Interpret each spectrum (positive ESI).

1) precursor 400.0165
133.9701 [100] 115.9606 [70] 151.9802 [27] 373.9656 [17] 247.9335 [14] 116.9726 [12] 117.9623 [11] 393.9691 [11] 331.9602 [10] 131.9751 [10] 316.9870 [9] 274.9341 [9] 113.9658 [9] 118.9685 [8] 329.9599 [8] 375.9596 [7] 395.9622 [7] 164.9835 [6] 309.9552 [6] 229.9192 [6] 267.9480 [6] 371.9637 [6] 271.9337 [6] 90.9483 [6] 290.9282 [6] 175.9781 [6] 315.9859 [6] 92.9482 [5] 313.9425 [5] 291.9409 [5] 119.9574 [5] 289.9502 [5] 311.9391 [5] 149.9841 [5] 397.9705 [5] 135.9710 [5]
Likely inorganic or metal-containing ion. RT = 13.4 min

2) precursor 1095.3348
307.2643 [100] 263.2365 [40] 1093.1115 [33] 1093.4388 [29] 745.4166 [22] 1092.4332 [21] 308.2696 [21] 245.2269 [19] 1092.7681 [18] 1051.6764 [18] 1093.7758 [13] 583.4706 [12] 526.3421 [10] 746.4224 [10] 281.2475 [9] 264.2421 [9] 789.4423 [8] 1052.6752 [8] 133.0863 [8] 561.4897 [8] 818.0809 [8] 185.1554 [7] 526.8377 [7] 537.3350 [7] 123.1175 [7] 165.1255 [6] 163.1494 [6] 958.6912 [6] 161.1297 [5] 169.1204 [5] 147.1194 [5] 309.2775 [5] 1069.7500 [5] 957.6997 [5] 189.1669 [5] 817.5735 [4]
Fragments with one fitting formula: 163.1494 C12H19+, 133.0863 C6H13O3+, 123.1175 C9H15+. RT = 12.7 min

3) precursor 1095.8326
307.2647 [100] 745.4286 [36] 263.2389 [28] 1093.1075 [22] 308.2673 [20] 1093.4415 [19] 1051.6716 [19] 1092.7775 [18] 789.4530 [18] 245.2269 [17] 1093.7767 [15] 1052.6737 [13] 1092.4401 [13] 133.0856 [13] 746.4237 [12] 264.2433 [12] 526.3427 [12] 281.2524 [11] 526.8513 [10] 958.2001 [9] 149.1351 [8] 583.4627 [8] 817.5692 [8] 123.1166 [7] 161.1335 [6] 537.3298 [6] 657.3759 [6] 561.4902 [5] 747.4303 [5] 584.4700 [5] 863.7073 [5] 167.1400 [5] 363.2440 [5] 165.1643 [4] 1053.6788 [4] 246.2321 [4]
Fragments with one fitting formula: 161.1335 C12H17+, 123.1166 C9H15+. RT = 12.1 min

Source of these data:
Source given for the study: food metagenome
Acquired on: maXis
Method: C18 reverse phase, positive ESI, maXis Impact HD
Material: food
Extract: ethanol-water
Dataset: GFOP - Food - Plate1-26;28
